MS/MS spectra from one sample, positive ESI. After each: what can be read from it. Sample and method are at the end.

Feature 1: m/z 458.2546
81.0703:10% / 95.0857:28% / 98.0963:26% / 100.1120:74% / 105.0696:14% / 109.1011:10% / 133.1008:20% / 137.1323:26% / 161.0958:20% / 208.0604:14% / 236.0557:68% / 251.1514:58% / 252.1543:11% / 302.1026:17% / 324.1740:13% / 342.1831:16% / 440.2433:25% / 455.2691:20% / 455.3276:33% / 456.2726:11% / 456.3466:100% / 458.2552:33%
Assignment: Mass differences fit H2O to 440.2433. Small ions: 133.1008 C10H13+, 109.1011 C8H13+, 105.0696 C8H9+, 100.1120 C6H14N+, 98.0963 C6H12N+, 95.0857 C7H11+, 81.0703 C6H9+. It comes off at 10.0 min.

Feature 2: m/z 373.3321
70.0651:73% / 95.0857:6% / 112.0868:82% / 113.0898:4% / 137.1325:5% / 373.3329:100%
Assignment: Small ions: 95.0857 C7H11+, 70.0651 C4H8N+. Commonly read as 70.0651 (proline immonium), though other structures fit. Formula candidates: C23H41N4+ (score 0.19, explains 92%). It comes off at 10.0 min.

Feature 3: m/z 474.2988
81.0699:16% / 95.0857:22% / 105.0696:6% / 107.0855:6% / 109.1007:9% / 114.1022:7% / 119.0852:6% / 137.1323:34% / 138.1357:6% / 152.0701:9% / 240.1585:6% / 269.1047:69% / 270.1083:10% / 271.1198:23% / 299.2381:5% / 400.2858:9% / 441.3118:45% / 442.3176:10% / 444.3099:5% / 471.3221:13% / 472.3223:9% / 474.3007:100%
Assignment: Small ions: 119.0852 C9H11+, 107.0855 C8H11+, 105.0696 C8H9+, 95.0857 C7H11+, 81.0699 C6H9+. It comes off at 10.0 min.

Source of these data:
Organism: Dictyonella (sponge)
Method: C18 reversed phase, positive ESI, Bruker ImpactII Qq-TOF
Material: frozen sponge tissue
Setting: Solomon Islands
Extract: dichloromethane-methanol (1:1)
Dataset: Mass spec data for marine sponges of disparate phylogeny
